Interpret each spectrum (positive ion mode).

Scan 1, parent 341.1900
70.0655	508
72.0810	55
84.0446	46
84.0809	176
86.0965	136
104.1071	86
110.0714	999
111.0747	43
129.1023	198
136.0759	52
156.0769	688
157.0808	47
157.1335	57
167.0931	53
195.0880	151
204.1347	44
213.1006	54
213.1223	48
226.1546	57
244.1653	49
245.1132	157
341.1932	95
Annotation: Low-mass fragments fit 157.1335 C8H17N2O+, 156.0769 C6H10N3O2+, 136.0759 C8H10NO+, 110.0714 C5H8N3+, 104.1071 C5H14NO+, 86.0965 C5H12N+, 84.0809 C5H10N+, 72.0810 C4H10N+, 70.0655 C4H8N+. Commonly read as 110.0714 (histidine immonium), 84.0809 (lysine or pipecolate immonium), 70.0655 (proline immonium), though other structures fit. No formula scored well. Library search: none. Retention time: 20 s.

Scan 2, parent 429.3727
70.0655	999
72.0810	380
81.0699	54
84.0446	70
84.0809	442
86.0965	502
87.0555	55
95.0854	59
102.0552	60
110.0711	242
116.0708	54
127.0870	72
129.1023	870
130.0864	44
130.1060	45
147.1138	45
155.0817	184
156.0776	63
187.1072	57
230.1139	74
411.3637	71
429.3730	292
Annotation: Low-mass fragments fit 155.0817 C7H11N2O2+, 127.0870 C6H11N2O+, 116.0708 C5H10NO2+, 110.0711 C5H8N3+, 102.0552 C4H8NO2+, 95.0854 C7H11+, 87.0555 C3H7N2O+, 86.0965 C5H12N+, 84.0809 C5H10N+, 84.0446 C4H6NO+, 81.0699 C6H9+, 72.0810 C4H10N+, 70.0655 C4H8N+. Commonly read as 110.0711 (histidine immonium), 86.0965 (leucine or isoleucine immonium), 84.0809 (lysine or pipecolate immonium), though other structures fit. No formula scored well. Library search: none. Retention time: 42 s.

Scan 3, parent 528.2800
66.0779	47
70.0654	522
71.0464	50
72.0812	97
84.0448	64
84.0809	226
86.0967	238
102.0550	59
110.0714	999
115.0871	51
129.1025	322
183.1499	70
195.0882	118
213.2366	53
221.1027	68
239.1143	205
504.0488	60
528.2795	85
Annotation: Low-mass fragments fit 115.0871 C5H11N2O+, 110.0714 C5H8N3+, 102.0550 C4H8NO2+, 86.0967 C5H12N+, 84.0809 C5H10N+, 84.0448 C4H6NO+, 72.0812 C4H10N+, 70.0654 C4H8N+. Commonly read as 110.0714 (histidine immonium), 86.0967 (leucine or isoleucine immonium), 84.0809 (lysine or pipecolate immonium), though other structures fit. No formula scored well. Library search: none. Retention time: 47 s.

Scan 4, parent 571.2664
70.0655	406	C4H8N+
72.0812	72	C4H10N+
86.0967	77	C5H12N+
110.0714	999	C5H8N3+
129.1024	119
142.1853	52
155.0928	321	C6H11N4O+
175.1079	65	C7H15N2O3+
248.1133	125	C10H18NO6+
249.0989	333	C11H13N4O3+
266.1253	140	C11H16N5O3+
312.0361	65
Annotation: Tentative composition C23H39N8O7S+. This scan alone may not settle the call. Retention time: 49 s.
Ranked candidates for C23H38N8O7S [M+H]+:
- CSCCC(NC(=O)C(NC(=O)CNC(=O)C(CCC(N)=O)NC(=O)C(N)Cc1cnc[nH]1)C(C)C)C(=O)O, p=44%
- something else, p=56%

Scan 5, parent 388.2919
70.0655	174	C4H8N+
72.0812	202	C4H10N+
83.0606	185	C4H7N2+
84.0446	479	C4H6NO+
84.0809	621	C5H10N+
86.0966	999	C5H12N+
101.0709	124	C4H9N2O+
102.0551	132	C4H8NO2+
129.0659	213	C5H9N2O2+
129.1023	890
130.0864	124	C6H12NO2+
132.1020	709	C6H14NO2+
147.1129	212	C6H15N2O2+
195.0767	144	C9H11N2O3+ loss of C9H27N3O
201.1236	96	C9H17N2O3+ loss of C9H21N3O
212.1034	390	C9H14N3O3+ loss of C9H24N2O
213.0878	101	C9H13N2O4+ loss of C9H25N3
240.0980	253
241.0822	159
258.1091	137
371.1927	278
388.2927	242	C18H38N5O4+ precursor
Annotation: Tentative composition C18H38N5O4+. Retention time: 53 s.
Ranked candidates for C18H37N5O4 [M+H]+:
- isoleucyllysyllysine, CCC(C)C(N)C(=O)NC(CCCCN)C(=O)NC(CCCCN)C(=O)O, p=21%
- lysylisoleucyllysine, CCC(C)C(NC(=O)C(N)CCCCN)C(=O)NC(CCCCN)C(=O)O, p=9%
- Lys-Lys-Ile, CCC(C)C(NC(=O)C(CCCCN)NC(=O)C(N)CCCCN)C(=O)O, p=6%
- Lys-Lys-Leu, CC(C)CC(NC(=O)C(CCCCN)NC(=O)C(N)CCCCN)C(=O)O, p=4%
- leucyllysyllysine, CC(C)CC(N)C(=O)NC(CCCCN)C(=O)NC(CCCCN)C(=O)O, p=4%
- something else, p=56%

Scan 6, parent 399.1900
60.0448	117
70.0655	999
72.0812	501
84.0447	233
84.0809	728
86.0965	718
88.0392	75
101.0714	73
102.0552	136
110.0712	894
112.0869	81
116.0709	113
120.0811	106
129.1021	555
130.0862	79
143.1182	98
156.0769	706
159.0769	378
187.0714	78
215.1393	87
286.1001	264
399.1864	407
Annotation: Low-mass fragments fit 159.0769 C6H11N2O3+, 156.0769 C6H10N3O2+, 143.1182 C7H15N2O+, 130.0862 C6H12NO2+, 120.0811 C8H10N+, 116.0709 C5H10NO2+, 112.0869 C5H10N3+, 110.0712 C5H8N3+, 102.0552 C4H8NO2+, 101.0714 C4H9N2O+, 88.0392 C3H6NO2+, 86.0965 C5H12N+, 84.0809 C5H10N+, 84.0447 C4H6NO+, 72.0812 C4H10N+, 70.0655 C4H8N+, 60.0448 C2H6NO+. Commonly read as 110.0712 (histidine immonium), 86.0965 (leucine or isoleucine immonium), 84.0809 (lysine or pipecolate immonium), though other structures fit. No formula scored well. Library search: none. Retention time: 54 s.

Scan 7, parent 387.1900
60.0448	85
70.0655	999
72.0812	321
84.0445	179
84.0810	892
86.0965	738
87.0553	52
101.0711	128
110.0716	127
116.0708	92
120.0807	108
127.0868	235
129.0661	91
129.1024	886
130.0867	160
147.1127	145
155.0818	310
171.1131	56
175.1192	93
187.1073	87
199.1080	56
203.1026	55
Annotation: Low-mass fragments fit 171.1131 C8H15N2O2+, 155.0818 C7H11N2O2+, 147.1127 C6H15N2O2+, 130.0867 C6H12NO2+, 129.0661 C5H9N2O2+, 127.0868 C6H11N2O+, 120.0807 C8H10N+, 116.0708 C5H10NO2+, 110.0716 C5H8N3+, 101.0711 C4H9N2O+, 87.0553 C3H7N2O+, 86.0965 C5H12N+, 84.0810 C5H10N+, 84.0445 C4H6NO+, 72.0812 C4H10N+, 70.0655 C4H8N+, 60.0448 C2H6NO+. Commonly read as 86.0965 (leucine or isoleucine immonium), 84.0810 (lysine or pipecolate immonium), 84.0445 (glutamate or glutamine fragment), though other structures fit. Formula candidates: C21H27N2O5+ (93% of fragment height). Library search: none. Retention time: 56 s.

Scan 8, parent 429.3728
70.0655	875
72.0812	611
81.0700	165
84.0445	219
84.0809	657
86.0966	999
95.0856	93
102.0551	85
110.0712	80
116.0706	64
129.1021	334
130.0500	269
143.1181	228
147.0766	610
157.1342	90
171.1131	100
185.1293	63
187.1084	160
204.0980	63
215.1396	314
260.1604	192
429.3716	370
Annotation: Low-mass fragments fit 171.1131 C8H15N2O2+, 157.1342 C8H17N2O+, 147.0766 C5H11N2O3+, 143.1181 C7H15N2O+, 130.0500 C5H8NO3+, 116.0706 C5H10NO2+, 110.0712 C5H8N3+, 102.0551 C4H8NO2+, 95.0856 C7H11+, 86.0966 C5H12N+, 84.0809 C5H10N+, 84.0445 C4H6NO+, 81.0700 C6H9+, 72.0812 C4H10N+, 70.0655 C4H8N+. Commonly read as 86.0966 (leucine or isoleucine immonium), 84.0809 (lysine or pipecolate immonium), 84.0445 (glutamate or glutamine fragment), though other structures fit. No formula scored well. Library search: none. Retention time: 73 s.

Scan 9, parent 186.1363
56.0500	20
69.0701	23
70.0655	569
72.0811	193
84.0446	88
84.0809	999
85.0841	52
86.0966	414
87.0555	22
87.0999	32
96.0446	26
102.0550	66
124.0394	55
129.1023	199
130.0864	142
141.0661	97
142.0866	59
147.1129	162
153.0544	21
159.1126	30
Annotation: Low-mass fragments fit 147.1129 C6H15N2O2+, 142.0866 C7H12NO2+, 130.0864 C6H12NO2+. No formula scored well. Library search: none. Retention time: 84 s.

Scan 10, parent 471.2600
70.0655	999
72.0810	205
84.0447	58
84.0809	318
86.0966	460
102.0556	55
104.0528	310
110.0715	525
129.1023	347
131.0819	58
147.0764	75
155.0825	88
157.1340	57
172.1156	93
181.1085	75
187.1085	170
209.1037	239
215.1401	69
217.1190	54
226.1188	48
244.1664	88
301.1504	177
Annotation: Low-mass fragments fit 157.1340 C8H17N2O+, 147.0764 C5H11N2O3+, 131.0819 C5H11N2O2+, 110.0715 C5H8N3+, 102.0556 C4H8NO2+, 86.0966 C5H12N+, 84.0809 C5H10N+, 84.0447 C4H6NO+, 72.0810 C4H10N+, 70.0655 C4H8N+. Commonly read as 110.0715 (histidine immonium), 86.0966 (leucine or isoleucine immonium), 84.0809 (lysine or pipecolate immonium), though other structures fit. Formula candidates: C25H35N4O5+ (83% of fragment height). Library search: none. Retention time: 113 s.

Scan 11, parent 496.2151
70.0655	810	C4H8N+
72.0811	340	C4H10N+
74.0602	52	C3H8NO+
84.0447	143	C4H6NO+
84.0809	136	C5H10N+
86.0967	285	C5H12N+
88.0398	37
102.0552	130	C4H8NO2+
110.0714	806	C5H8N3+
129.1024	175
136.0759	147	C8H10NO+
155.0811	36
156.0770	999	C6H10N3O2+
159.0768	53	C6H11N2O3+
187.0718	36
213.0995	277	C10H15NO4+•
263.8828	36
267.1092	45	C11H15N4O4+
310.1508	610
444.1562	37
468.2376	35
496.2195	76	C20H30N7O8+ precursor
Annotation: Tentative composition C20H30N7O8+. Another ion of the same compound would help confirm this. Retention time: 116 s.

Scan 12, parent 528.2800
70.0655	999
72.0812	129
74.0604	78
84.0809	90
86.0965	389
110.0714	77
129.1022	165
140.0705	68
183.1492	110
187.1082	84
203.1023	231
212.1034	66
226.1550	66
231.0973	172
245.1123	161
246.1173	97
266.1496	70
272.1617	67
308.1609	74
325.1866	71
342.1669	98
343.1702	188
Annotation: Low-mass fragments fit 140.0705 C7H10NO2+, 110.0714 C5H8N3+, 86.0965 C5H12N+, 84.0809 C5H10N+, 74.0604 C3H8NO+, 72.0812 C4H10N+, 70.0655 C4H8N+. Commonly read as 86.0965 (leucine or isoleucine immonium), 70.0655 (proline immonium), though other structures fit. No formula scored well. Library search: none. Retention time: 123 s.

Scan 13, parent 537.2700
70.0655	343	C4H8N+
72.0811	118	C4H10N+
84.0446	165	C4H6NO+
84.0811	96	C5H10N+
86.0966	388	C5H12N+
102.0552	123	C4H8NO2+
110.0713	71	C5H8N3+
120.0809	350	C8H10N+
129.1024	127
130.0500	75	C5H8NO3+
132.1020	87	C6H14NO2+
136.0759	999	C8H10NO+
147.0768	71	C5H11N2O3+
173.0922	128	C7H13N2O3+
197.1280	98	C10H17N2O2+
233.0927	160	C12H13N2O3+
233.1651	84	C14H21N2O+
243.1340	271	C11H19N2O4+
244.0937	72	C9H14N3O5+
258.1091	119	C10H16N3O5+
261.0868	139	C13H13N2O4+
278.1136	234	C13H16N3O4+
Annotation: Tentative composition C29H37N4O6+. Retention time: 136 s.

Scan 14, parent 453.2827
70.0655	323	C4H8N+
72.0811	202	C4H10N+
74.0603	50	C3H8NO+
84.0446	107	C4H6NO+
84.0810	157	C5H10N+
86.0966	409	C5H12N+
102.0550	63	C4H8NO2+
110.0714	999	C5H8N3+
120.0809	98	C8H10N+
129.1024	182
136.0760	53	C8H10NO+
136.0872	108	C7H10N3+
138.0664	65	C6H8N3O+
156.0768	51	C6H10N3O2+
157.1337	92	C8H17N2O+
164.0822	87	C8H10N3O+
181.1087	456	C8H13N4O+
209.1036	920	C9H13N4O2+
304.1769	208	C15H22N5O2+ loss of C6H15NO3
322.1873	109	C15H24N5O3+ loss of C6H13NO2
435.2737	44
453.2891	91
Annotation: Likely formula C21H36N6O5 ([M+H]+, ion C21H37N6O5+). Likely class: Polypeptides. Retention time: 154 s.

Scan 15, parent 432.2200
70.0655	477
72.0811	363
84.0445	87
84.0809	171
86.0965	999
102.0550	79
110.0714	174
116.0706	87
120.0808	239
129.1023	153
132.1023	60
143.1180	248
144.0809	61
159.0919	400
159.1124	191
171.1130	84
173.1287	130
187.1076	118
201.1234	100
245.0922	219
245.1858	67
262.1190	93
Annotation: Likely formula C23H30N2O6 ([M+H]+, ion C23H31N2O6+). Likely class: Phenols. The selected precursor is its M+1 isotope peak. Retention time: 180 s.

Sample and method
Source: Mus musculus
Instrument: Q Exactive
Sample: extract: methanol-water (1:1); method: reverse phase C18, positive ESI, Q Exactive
Title: ABX 3D Mouse Plates 1-16
